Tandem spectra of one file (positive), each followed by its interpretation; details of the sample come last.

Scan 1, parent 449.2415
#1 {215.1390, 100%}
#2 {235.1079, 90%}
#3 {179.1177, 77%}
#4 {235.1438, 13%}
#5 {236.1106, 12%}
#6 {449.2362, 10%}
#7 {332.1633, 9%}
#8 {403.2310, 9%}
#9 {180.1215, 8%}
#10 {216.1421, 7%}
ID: Main product ions: 235.1079 C12H15N2O3+, 215.1390 C10H19N2O3+, 179.1177 C10H15N2O+. Likely formula C22H32N4O6 ([M+H]+, ion C22H33N4O6+). RT = 191 s

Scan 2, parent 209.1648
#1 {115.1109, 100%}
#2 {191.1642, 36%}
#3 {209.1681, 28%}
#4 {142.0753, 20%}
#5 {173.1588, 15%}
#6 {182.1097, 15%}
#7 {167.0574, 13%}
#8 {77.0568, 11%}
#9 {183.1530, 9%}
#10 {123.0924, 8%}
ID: Ion formula C12H21N2O+; adduct and structure open. This scan alone may not settle the call. RT = 187 s

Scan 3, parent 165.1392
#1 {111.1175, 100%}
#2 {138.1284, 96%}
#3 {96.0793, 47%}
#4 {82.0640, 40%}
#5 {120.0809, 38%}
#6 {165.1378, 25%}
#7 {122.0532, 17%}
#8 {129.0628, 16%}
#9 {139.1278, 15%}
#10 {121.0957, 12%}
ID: Mass differences fit HCN to 138.1284, C2H7N to 120.0809. Likely formula C10H16N2 ([M+H]+, ion C10H17N2+). This scan alone may not settle the call. RT = 200 s.
Chance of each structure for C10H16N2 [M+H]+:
- C1=C(C2=NCCCC2)CCCN1 0.07
- 2,5-diisocyano-2,4-dimethylhexane, [C-]#[N+]C(C)C(C)CC(C)(C)[N+]#[C-] 0.03
- not listed 0.90

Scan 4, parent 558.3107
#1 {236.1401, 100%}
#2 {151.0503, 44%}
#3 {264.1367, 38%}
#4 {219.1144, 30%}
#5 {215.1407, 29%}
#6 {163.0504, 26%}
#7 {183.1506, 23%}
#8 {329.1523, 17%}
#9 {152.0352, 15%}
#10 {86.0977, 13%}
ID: Formula: undetermined. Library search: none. RT = 178 s

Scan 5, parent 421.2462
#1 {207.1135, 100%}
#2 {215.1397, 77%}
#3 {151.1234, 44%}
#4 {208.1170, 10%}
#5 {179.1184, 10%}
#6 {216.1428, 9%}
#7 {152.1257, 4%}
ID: Peaks explained: 215.1397 C10H19N2O3+, 207.1135 C11H15N2O2+, 179.1184 C10H15N2O+, 151.1234 C9H15N2+. Likely formula C21H32N4O5 ([M+H]+, ion C21H33N4O5+). Class: Carboxylic acids and derivatives. RT = 176 s

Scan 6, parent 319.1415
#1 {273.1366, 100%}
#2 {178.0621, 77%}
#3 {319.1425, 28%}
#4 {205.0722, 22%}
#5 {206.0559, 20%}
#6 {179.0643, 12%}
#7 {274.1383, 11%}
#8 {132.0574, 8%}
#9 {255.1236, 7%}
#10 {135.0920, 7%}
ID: Fragments: 206.0559 C9H8N3O3+, 205.0722 C9H9N4O2+, 178.0621 C8H8N3O2+. Likely formula C15H18N4O4 ([M+H]+, ion C15H19N4O4+). RT = 174 s

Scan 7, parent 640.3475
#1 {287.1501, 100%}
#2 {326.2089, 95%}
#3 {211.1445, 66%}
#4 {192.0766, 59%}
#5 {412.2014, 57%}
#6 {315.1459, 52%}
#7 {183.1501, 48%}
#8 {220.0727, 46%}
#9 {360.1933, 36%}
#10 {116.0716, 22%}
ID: Assigned ions: 211.1445 C11H19N2O2+, 192.0766 C9H10N3O2+. Likely formula C32H45N7O7 ([M+H]+, ion C32H46N7O7+). RT = 198 s

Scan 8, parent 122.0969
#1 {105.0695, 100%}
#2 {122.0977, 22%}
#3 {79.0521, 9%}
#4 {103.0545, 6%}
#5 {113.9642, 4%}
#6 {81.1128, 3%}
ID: Mass differences fit NH3 to 105.0695. Ion formula C8H12N+; adduct and structure open. This scan alone may not settle the call. RT = 191 s

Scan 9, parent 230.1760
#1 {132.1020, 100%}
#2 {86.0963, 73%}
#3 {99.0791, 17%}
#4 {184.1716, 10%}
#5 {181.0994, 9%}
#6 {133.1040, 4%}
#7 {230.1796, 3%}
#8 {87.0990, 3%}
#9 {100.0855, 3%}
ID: Likely formula C12H23NO3 ([M+H]+, ion C12H24NO3+). This scan alone may not settle the call. RT = 194 s

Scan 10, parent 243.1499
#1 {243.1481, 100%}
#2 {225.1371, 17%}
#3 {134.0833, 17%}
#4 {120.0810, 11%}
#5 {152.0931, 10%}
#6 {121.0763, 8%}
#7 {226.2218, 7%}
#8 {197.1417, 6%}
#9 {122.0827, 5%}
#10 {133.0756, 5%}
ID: Ion formula probably C15H19N2O+. RT = 185 s

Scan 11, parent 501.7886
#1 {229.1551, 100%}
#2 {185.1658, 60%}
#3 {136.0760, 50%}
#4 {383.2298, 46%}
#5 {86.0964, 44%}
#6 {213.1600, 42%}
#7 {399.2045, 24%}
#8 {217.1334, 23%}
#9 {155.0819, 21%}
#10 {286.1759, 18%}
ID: By mass alone: 155.0819 C7H11N2O2+, 136.0760 C8H10NO+, 86.0964 C5H12N+. Formula: undetermined. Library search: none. RT = 172 s

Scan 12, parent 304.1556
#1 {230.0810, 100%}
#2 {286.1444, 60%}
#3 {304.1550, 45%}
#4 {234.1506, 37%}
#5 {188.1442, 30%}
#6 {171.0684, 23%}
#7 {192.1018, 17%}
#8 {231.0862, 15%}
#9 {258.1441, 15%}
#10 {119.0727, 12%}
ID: Mass differences fit H2O to 286.1444. Fragments: 286.1444 C17H20NO3+, 230.0810 C13H12NO3+, 192.1018 C11H14NO2+, 188.1442 C13H18N+. Likely formula C17H21NO4 ([M+H]+, ion C17H22NO4+). RT = 186 s

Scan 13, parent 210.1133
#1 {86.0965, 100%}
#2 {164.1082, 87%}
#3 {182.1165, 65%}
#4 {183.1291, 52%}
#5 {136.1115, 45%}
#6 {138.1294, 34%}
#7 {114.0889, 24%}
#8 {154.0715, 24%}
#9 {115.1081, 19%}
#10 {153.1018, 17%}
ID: Mass differences fit CH2O2 to 164.1082, C2H2O3 to 136.1115. Peaks explained: 136.1115 C9H14N+, 86.0965 C5H12N+. Ion formula C11H16NO3+; adduct and structure open. RT = 190 s

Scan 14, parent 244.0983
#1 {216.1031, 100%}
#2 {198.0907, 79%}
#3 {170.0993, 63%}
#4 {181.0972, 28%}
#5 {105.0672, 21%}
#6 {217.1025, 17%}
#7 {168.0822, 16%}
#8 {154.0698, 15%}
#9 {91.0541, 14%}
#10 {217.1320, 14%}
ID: Mass differences fit CO to 216.1031. Ion formula probably C14H14NO3+. This scan alone may not settle the call. RT = 189 s

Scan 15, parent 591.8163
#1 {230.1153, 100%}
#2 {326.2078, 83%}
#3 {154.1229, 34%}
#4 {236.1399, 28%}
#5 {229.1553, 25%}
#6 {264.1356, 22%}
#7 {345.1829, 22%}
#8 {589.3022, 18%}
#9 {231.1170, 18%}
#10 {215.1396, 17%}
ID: By mass alone: 154.1229 C9H16NO+. Formula: undetermined. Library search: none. RT = 184 s

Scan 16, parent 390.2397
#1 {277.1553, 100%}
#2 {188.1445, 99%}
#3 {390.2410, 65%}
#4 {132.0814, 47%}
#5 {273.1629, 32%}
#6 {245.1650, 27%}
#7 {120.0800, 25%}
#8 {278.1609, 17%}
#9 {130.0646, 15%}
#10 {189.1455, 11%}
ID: Main product ions: 277.1553 C15H21N2O3+, 245.1650 C15H21N2O+, 132.0814 C9H10N+, 120.0800 C8H10N+. Ion formula probably C21H32N3O4+. RT = 188 s

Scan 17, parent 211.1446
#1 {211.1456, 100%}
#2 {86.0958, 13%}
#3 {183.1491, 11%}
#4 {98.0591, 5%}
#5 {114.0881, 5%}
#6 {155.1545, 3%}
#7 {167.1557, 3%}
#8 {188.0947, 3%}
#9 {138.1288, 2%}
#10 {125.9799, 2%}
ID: Mass differences fit CO to 183.1491. Main product ions: 183.1491 C10H19N2O+, 86.0958 C5H12N+. Tentatively Cyclo(proline-leucine), CC(C)CC1NC(=O)C2CCCN2C1=O or a related isomer (C11H18N2O2, [M+H]+). RT = 195 s.
Chance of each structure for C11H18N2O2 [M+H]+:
- Cyclo(proline-leucine), CC(C)CC1NC(=O)C2CCCN2C1=O 0.58
- not listed 0.42

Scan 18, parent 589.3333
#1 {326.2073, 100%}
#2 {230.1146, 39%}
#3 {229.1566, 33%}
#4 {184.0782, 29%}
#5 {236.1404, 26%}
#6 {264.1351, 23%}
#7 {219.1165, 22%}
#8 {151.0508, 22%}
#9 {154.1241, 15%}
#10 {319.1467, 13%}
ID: Assigned ions: 326.2073 C16H28N3O4+, 264.1351 C13H18N3O3+, 236.1404 C12H18N3O2+. Likely formula C29H44N6O7 ([M+H]+, ion C29H45N6O7+). RT = 183 s

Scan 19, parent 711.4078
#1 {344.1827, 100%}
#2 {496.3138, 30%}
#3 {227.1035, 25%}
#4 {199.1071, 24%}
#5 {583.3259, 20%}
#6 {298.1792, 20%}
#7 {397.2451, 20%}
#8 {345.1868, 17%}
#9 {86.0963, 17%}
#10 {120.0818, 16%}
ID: By mass alone: 86.0963 C5H12N+. Formula: undetermined. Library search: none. RT = 174 s

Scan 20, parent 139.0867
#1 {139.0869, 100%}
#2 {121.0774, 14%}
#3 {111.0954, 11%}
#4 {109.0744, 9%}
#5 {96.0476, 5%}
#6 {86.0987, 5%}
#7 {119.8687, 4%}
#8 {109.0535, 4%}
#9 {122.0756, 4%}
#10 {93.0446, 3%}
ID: Mass differences fit C2H6O to 93.0446. Ion formula probably C7H11N2O+. RT = 195 s

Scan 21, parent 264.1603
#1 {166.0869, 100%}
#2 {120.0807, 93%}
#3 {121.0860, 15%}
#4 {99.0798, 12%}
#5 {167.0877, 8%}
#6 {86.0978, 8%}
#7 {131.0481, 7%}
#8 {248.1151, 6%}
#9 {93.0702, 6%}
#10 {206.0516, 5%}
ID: Tentatively Phe-C6:0, CCCCCC(=O)NC(Cc1ccccc1)C(=O)O or a related isomer (C15H21NO3, [M+H]+). This scan alone may not settle the call. RT = 199 s.
Chance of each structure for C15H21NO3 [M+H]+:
- Phe-C6:0, CCCCCC(=O)NC(Cc1ccccc1)C(=O)O 0.28
- 2-(4-methylpentanoylamino)-3-phenylpropanoic acid, CC(C)CCC(=O)NC(Cc1ccccc1)C(=O)O 0.15
- not listed 0.57

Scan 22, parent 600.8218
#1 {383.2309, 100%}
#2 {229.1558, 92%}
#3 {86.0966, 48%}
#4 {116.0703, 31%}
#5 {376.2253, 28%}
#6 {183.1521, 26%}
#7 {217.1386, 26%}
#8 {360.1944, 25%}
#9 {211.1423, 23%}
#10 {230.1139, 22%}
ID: By mass alone: 116.0703 C5H10NO2+, 86.0966 C5H12N+. Formula: undetermined. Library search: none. RT = 182 s

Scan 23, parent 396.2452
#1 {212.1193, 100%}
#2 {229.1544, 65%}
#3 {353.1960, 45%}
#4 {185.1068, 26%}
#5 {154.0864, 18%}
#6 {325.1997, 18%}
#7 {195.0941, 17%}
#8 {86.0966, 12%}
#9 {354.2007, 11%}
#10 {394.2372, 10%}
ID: By mass alone: 154.0864 C8H12NO2+, 86.0966 C5H12N+. Formula: undetermined. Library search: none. RT = 183 s

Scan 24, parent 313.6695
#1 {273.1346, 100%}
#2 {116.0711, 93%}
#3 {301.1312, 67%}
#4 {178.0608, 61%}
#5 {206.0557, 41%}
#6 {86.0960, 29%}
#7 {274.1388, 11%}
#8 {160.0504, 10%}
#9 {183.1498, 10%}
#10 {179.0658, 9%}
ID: By mass alone: 86.0960 C5H12N+. Formula: undetermined. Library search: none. RT = 190 s

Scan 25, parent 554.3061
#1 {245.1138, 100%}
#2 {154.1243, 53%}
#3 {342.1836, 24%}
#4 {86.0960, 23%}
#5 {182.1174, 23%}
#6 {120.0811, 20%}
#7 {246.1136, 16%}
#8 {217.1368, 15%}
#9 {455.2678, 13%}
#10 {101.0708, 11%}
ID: By mass alone: 120.0811 C8H10N+, 101.0708 C4H9N2O+, 86.0960 C5H12N+. Formula: undetermined. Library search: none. RT = 195 s

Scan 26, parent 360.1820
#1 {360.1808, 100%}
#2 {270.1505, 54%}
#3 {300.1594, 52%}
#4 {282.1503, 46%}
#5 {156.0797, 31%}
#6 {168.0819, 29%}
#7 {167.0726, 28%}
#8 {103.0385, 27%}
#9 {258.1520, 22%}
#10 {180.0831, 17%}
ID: Mass differences fit C2H4O2 to 300.1594. Ion formula probably C20H26NO5+. This scan alone may not settle the call. RT = 193 s

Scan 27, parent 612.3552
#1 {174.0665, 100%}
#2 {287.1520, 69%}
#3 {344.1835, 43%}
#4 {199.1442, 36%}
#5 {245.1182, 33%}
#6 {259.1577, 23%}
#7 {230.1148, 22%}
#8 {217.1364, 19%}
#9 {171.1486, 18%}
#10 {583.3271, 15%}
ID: Formula: undetermined. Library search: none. RT = 173 s

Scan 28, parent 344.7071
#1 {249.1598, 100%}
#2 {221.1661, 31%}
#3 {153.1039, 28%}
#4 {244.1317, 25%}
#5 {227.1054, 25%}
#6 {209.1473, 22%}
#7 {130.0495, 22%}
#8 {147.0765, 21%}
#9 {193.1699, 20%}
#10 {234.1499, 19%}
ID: By mass alone: 130.0495 C5H8NO3+. Formula: undetermined. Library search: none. RT = 194 s

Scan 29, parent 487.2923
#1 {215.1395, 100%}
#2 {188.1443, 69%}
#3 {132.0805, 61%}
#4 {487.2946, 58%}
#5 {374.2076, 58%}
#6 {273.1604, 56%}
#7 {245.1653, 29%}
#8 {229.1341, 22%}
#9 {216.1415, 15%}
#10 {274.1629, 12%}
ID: Fragments: 215.1395 C10H19N2O3+, 188.1443 C13H18N+, 132.0805 C9H10N+. Likely formula C26H38N4O5 ([M+H]+, ion C26H39N4O5+). RT = 177 s

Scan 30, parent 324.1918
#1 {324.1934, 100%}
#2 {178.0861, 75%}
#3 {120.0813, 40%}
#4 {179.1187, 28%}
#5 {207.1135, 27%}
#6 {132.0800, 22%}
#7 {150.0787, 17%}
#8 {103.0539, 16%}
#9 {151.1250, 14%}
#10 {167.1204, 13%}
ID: Likely formula C16H25N3O4 ([M+H]+, ion C16H26N3O4+). This scan alone may not settle the call. RT = 182 s

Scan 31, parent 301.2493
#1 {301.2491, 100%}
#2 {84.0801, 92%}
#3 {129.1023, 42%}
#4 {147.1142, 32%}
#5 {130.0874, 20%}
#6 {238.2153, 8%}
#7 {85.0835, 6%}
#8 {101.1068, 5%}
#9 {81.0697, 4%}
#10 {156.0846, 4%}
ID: Tentatively Lys-C10:0, CCCCCCCCCC(=O)NC(CCCCN)C(=O)O or a related isomer (C16H32N2O3, [M+H]+). This scan alone may not settle the call. RT = 178 s.
Chance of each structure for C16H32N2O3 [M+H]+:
- Lys-C10:0, CCCCCCCCCC(=O)NC(CCCCN)C(=O)O 0.19
- not listed 0.81

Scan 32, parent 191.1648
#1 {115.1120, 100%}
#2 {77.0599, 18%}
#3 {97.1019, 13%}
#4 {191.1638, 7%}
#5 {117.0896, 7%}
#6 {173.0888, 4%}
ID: Likely formula C10H22O3 ([M+H]+, ion C10H23O3+). This scan alone may not settle the call. RT = 186 s.
Chance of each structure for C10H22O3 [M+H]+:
- 1-(1-butoxypropan-2-yloxy)propan-2-ol, CCCCOCC(C)OCC(C)O 0.12
- not listed 0.88

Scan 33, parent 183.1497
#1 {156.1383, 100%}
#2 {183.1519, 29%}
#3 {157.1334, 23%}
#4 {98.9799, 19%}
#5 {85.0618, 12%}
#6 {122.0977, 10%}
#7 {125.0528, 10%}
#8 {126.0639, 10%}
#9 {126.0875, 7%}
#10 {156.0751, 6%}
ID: Mass differences fit HCN to 156.1383. Main product ions: 157.1334 C8H17N2O+, 156.1383 C9H18NO+. Likely formula C10H18N2O ([M+H]+, ion C10H19N2O+). RT = 170 s

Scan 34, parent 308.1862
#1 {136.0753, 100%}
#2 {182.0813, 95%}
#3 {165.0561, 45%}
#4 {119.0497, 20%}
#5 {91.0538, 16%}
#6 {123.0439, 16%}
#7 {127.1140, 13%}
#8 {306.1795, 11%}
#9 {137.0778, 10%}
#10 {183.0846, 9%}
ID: Likely Tyr-C8:0, CCCCCCCC(=O)NC(Cc1ccc(O)cc1)C(=O)O or a close isomer (C17H25NO4, [M+H]+). This scan alone may not settle the call. RT = 196 s.
Chance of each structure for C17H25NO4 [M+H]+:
- Tyr-C8:0, CCCCCCCC(=O)NC(Cc1ccc(O)cc1)C(=O)O 0.28
- not listed 0.72

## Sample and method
Instrument: maXis 4G
Run details: run type: blank
Data set: AMG Bloom Attack
MassIVE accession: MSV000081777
